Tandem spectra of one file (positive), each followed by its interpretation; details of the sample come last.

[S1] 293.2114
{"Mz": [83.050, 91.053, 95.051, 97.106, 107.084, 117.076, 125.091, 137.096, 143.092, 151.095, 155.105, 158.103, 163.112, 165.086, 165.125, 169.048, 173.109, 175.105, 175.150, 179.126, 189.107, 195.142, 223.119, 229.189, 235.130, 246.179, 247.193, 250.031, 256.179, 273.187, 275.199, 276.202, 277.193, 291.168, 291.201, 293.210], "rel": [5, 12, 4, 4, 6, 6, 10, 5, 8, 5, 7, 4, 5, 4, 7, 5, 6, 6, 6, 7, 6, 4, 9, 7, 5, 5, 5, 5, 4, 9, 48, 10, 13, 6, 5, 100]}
Ion formula probably C18H29O3+. RT 4.2 min.

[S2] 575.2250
{"Mz": [107.087, 171.107, 189.107, 208.140, 227.132, 233.074, 244.119, 251.198, 259.093, 260.094, 261.110, 262.115, 275.086, 277.205, 328.220, 331.084, 337.103, 337.203, 338.036, 338.107, 338.364, 339.104, 351.195, 365.081, 365.125, 366.124, 366.145, 461.248, 467.183, 475.253, 554.332, 572.308, 572.340, 573.232, 573.302, 573.362], "rel": [2, 3, 3, 3, 4, 5, 3, 3, 18, 3, 64, 10, 2, 4, 2, 3, 100, 3, 6, 27, 2, 3, 3, 2, 21, 3, 3, 3, 2, 2, 2, 3, 3, 3, 4, 5], "ann": ["", "", "", "", "", "", "", "", "C13H16NaO4+", "", "", "", "", "", "", "", "C18H18NaO5+", "", "", "", "", "", "", "", "C18H21O8+", "", "", "", "", "", "", "", "", "", "", ""]}
Ion formula probably C31H36NaO9+. Confidence 0.60. RT 4.2 min.

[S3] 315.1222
{"Mz": [99.053, 105.035, 111.081, 128.122, 128.150, 129.129, 135.100, 146.109, 148.992, 149.021, 149.061, 149.115, 150.065, 155.069, 159.121, 174.107, 180.106, 186.105, 186.144, 189.114, 192.116, 198.119, 198.143, 200.164, 204.145, 212.206, 215.147, 220.078, 241.072, 241.122, 242.207, 249.042, 277.202, 279.218, 297.090, 297.164], "rel": [2, 13, 2, 2, 2, 3, 3, 3, 2, 6, 100, 2, 19, 2, 3, 2, 2, 2, 3, 4, 2, 2, 2, 5, 2, 2, 2, 2, 2, 2, 2, 3, 2, 3, 2, 2], "ann": ["", "C7H5O+ benzoyl", "", "", "", "", "", "", "", "", "C9H9O2+ (*CCOC(=O)c1ccccc1)", "", "", "", "", "", "", "", "", "", "", "", "", "", "", "", "", "", "", "", "", "", "", "", "", ""]}
[M+H]+ of C18H18O5, probably Diethylene glycol dibenzoate, O=C(OCCOCCOC(=O)c1ccccc1)c1ccccc1. A better scan would help confirm this. Confidence 0.84. RT 4.2 min.
Possible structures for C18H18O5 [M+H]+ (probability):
  0.84 Diethylene glycol dibenzoate, O=C(OCCOCCOC(=O)c1ccccc1)c1ccccc1
  0.16 not listed

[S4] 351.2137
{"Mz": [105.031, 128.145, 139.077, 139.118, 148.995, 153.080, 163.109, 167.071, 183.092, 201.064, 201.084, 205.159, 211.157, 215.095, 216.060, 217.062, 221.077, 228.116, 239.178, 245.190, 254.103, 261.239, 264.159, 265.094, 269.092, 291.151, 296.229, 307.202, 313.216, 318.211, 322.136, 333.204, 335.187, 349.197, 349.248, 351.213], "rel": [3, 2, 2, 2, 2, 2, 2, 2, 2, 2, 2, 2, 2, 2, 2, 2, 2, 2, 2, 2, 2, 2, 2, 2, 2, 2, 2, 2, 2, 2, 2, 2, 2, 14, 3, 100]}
Ion formula probably C18H32NaO5+. This ion alone may not settle the call. RT 4.2 min.

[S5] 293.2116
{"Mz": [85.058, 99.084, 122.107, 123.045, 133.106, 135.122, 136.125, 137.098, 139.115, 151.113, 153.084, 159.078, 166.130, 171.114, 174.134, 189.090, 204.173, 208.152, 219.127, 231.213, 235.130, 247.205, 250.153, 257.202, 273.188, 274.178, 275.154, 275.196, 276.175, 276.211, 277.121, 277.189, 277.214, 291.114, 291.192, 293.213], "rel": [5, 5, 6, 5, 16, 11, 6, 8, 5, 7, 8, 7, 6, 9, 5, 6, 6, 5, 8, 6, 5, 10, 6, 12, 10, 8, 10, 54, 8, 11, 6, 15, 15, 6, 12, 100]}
The ion is C18H29O3+. A better scan would help confirm this. RT 4.2 min.

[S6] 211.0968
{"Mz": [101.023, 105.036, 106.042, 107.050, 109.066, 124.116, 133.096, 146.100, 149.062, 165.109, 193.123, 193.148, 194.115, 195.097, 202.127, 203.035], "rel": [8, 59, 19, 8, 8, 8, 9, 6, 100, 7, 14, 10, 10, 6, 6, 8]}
The ion is C11H15O4+. A better scan would help confirm this. Much of the strong signal is not assigned to this ion. RT 4.2 min.

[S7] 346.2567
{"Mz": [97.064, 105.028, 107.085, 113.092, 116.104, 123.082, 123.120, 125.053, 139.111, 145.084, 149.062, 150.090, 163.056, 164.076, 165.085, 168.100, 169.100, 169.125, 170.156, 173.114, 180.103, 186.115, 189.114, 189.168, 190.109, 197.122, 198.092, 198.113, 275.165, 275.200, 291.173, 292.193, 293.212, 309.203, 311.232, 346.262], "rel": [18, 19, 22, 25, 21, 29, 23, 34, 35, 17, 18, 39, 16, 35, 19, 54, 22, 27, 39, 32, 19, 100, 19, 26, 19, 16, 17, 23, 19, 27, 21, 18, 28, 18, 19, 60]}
The ion is C18H36NO5+. A better scan would help confirm this. Much of the strong signal is not assigned to this ion. RT 4.3 min.

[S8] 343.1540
{"Mz": [97.096, 99.081, 105.013, 105.033, 109.069, 139.119, 141.044, 156.166, 163.076, 164.075, 174.062, 175.107, 191.113, 209.120, 215.087, 217.151, 227.137, 228.145, 259.176, 261.188, 269.153, 279.230, 284.220, 291.182, 306.186, 306.208, 307.188, 312.017, 323.184, 324.183, 325.207, 326.215, 341.205, 341.244, 341.278, 343.152], "rel": [4, 6, 5, 8, 5, 4, 5, 10, 100, 11, 4, 4, 4, 5, 4, 5, 5, 5, 5, 8, 5, 4, 4, 6, 8, 7, 6, 4, 14, 7, 11, 5, 5, 6, 5, 6], "ann": ["", "C6H11O+", "", "C7H5O+", "", "", "", "", "C10H11O2+ (loss of C10H12O3)", "", "", "", "", "", "C17H11+ (loss of C3H12O5)", "", "", "", "", "", "C18H21O2+ (loss of C2H2O3)", "", "", "", "", "", "", "", "", "", "", "", "", "", "", "precursor"]}
[M+H]+ of C20H22O5; best candidate, uncertain: Di(propylene glycol) dibenzoate, CC(COCC(C)OC(=O)c1ccccc1)OC(=O)c1ccccc1. Confidence 0.54. RT 4.3 min.
Possible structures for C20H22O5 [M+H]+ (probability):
  0.54 Di(propylene glycol) dibenzoate, CC(COCC(C)OC(=O)c1ccccc1)OC(=O)c1ccccc1
  0.46 not listed

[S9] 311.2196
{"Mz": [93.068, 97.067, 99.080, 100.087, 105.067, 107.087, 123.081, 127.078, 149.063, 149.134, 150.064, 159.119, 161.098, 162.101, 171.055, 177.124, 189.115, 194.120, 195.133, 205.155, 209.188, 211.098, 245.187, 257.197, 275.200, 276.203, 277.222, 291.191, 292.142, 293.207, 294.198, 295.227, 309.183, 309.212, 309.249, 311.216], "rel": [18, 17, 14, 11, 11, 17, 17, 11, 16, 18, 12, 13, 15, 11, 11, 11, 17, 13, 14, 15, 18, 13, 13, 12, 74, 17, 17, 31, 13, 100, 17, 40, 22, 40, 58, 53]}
Precursor loses 2 H2O to 275.200. Low-mass fragments fit 107.087 C8H11+. Formula: undetermined. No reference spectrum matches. RT 4.3 min.

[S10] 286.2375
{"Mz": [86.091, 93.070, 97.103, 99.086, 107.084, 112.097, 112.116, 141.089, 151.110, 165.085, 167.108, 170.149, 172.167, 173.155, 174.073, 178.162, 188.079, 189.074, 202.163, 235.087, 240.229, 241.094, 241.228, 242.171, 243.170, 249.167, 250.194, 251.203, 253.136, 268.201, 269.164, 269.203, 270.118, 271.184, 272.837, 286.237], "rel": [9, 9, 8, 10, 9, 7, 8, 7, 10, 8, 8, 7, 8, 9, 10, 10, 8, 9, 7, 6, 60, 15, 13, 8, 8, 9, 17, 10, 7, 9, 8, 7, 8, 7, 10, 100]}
Ion formula probably C16H32NO3+. RT 4.3 min.

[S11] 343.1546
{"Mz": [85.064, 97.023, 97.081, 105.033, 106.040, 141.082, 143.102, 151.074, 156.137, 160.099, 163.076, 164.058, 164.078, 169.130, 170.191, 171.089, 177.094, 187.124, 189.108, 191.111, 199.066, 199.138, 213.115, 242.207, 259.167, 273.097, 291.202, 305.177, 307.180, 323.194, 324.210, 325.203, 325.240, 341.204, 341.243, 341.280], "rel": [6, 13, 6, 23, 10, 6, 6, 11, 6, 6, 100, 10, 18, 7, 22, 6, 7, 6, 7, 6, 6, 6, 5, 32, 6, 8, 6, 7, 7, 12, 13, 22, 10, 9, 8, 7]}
[M+H]+ of C20H22O5; probably Di(propylene glycol) dibenzoate, CC(COCC(C)OC(=O)c1ccccc1)OC(=O)c1ccccc1 or a near isomer. RT 4.3 min.

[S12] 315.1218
{"Mz": [105.033, 125.059, 139.117, 142.159, 143.144, 149.058, 150.043, 150.062, 155.108, 161.135, 163.082, 165.088, 169.085, 170.083, 172.130, 173.133, 193.078, 196.131, 200.159, 201.153, 201.169, 215.115, 217.109, 225.182, 229.082, 242.188, 253.075, 277.217, 278.200, 279.180, 295.220, 296.186, 297.153, 297.205, 298.203, 313.195], "rel": [6, 2, 2, 13, 2, 100, 2, 7, 2, 2, 3, 2, 2, 2, 14, 3, 2, 2, 11, 2, 2, 2, 3, 2, 2, 2, 2, 5, 2, 2, 4, 2, 3, 2, 2, 2], "ann": ["C7H5O+", "", "", "", "", "C9H9O2+ (loss of C9H10O3)", "", "", "", "", "", "", "", "", "", "", "", "", "", "", "", "", "", "", "", "", "", "", "", "", "", "", "", "", "", ""]}
[M+H]+ of C18H18O5; a weak lead is Diethylene glycol dibenzoate, O=C(OCCOCCOC(=O)c1ccccc1)c1ccccc1 or something close to it. Confidence 0.57. RT 4.3 min.
Possible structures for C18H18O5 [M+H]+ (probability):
  0.43 Diethylene glycol dibenzoate, O=C(OCCOCCOC(=O)c1ccccc1)c1ccccc1
  0.57 not listed

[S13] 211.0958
{"Mz": [95.049, 96.075, 105.013, 105.035, 111.035, 120.084, 133.100, 134.107, 137.045, 149.060, 149.096, 149.163, 150.051, 150.065, 150.094, 151.044, 167.083, 175.110, 191.120, 193.083, 193.101, 193.126, 193.189, 194.149, 195.151], "rel": [8, 2, 6, 47, 7, 3, 12, 5, 9, 100, 8, 3, 12, 7, 8, 6, 8, 5, 7, 8, 7, 19, 2, 7, 6], "ann": ["C6H7O+ (loss of C5H8O3)", "", "", "C7H5O+ benzoyl", "", "", "C10H13+ (loss of CH2O4)", "", "", "C9H9O2+ (*CCOC(=O)c1ccccc1)", "C10H13O+ (loss of CH2O3)", "", "", "", "", "", "", "", "", "", "", "", "", "", ""]}
[M+H]+ of C11H14O4, probably 2-(2-Hydroxyethoxy)ethyl benzoate, O=C(OCCOCCO)c1ccccc1. Likely class: Benzene and substituted derivatives. A better scan would help confirm this. Confidence 0.71. RT 4.3 min.
Possible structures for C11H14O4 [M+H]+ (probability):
  0.71 2-(2-Hydroxyethoxy)ethyl benzoate, O=C(OCCOCCO)c1ccccc1
  0.29 not listed

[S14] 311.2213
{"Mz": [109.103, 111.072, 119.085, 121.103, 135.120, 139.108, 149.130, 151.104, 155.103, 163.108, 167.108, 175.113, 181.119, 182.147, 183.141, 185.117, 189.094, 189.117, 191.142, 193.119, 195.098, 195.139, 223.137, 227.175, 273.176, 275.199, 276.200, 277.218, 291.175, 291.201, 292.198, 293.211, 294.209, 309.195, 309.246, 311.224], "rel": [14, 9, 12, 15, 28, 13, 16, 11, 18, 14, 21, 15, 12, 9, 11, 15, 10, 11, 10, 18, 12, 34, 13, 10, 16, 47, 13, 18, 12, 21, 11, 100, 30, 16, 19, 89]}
C18H31O4+; most likely C18H30O4 as [M+H]+. No structure assigned. RT 4.3 min.

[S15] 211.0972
{"Mz": [95.084, 98.987, 105.036, 115.052, 119.077, 133.103, 134.108, 149.026, 149.059, 150.058, 154.095, 171.111, 175.109, 176.120, 177.063, 193.086, 193.120, 193.145, 195.133], "rel": [11, 8, 27, 14, 9, 12, 11, 10, 100, 39, 3, 9, 4, 9, 5, 5, 39, 11, 10], "ann": ["C7H11+ (loss of C4H4O4)", "", "", "", "", "C10H13+ (loss of CH2O4)", "", "", "C9H9O2+ (*CCOC(=O)c1ccccc1)", "", "", "", "", "", "", "C11H13O3+ (loss of H2O)", "", "", ""]}
[M+H]+ of C11H14O4, probably 2-(2-Hydroxyethoxy)ethyl benzoate, O=C(OCCOCCO)c1ccccc1. Likely class: Benzene and substituted derivatives. A better scan would help confirm this. Confidence 0.77. RT 4.3 min.
Possible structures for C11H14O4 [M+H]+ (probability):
  0.77 2-(2-Hydroxyethoxy)ethyl benzoate, O=C(OCCOCCO)c1ccccc1
  0.23 not listed

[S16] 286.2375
{"Mz": [95.061, 99.080, 108.055, 110.106, 111.083, 113.088, 115.030, 119.061, 133.102, 135.121, 161.134, 166.166, 167.106, 168.176, 179.146, 181.092, 184.171, 197.140, 198.107, 199.174, 213.116, 215.173, 216.096, 222.232, 233.185, 240.190, 240.230, 241.103, 241.188, 241.230, 251.202, 253.158, 267.186, 269.205, 270.114, 286.239], "rel": [6, 4, 4, 4, 5, 7, 3, 4, 5, 5, 6, 5, 4, 4, 3, 4, 11, 4, 5, 5, 3, 4, 4, 9, 3, 12, 94, 4, 5, 34, 5, 5, 4, 4, 4, 100], "ann": ["", "C6H11O+ (loss of C10H21NO2)", "", "", "", "", "", "", "C10H13+ (loss of C6H19NO3)", "", "", "", "", "", "", "", "C11H22NO+ (loss of C5H10O2)", "", "", "", "", "", "", "", "", "", "C15H30NO+ (loss of CH2O2)", "", "", "", "C16H27O2+ (loss of H2O + NH3)", "", "", "", "", "precursor"]}
C16H32NO3+; most likely C16H31NO3 as [M+H]+. No structure assigned. Confidence 0.70. RT 4.3 min.

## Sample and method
Source given for the study: environmental samples
MS platform: maXis
Study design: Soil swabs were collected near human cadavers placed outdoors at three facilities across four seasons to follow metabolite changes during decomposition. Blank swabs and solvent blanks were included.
Treatment: cadaver decomposition
Material: soil swab near human cadaver
Setting: semi-arid steppe facility
Method: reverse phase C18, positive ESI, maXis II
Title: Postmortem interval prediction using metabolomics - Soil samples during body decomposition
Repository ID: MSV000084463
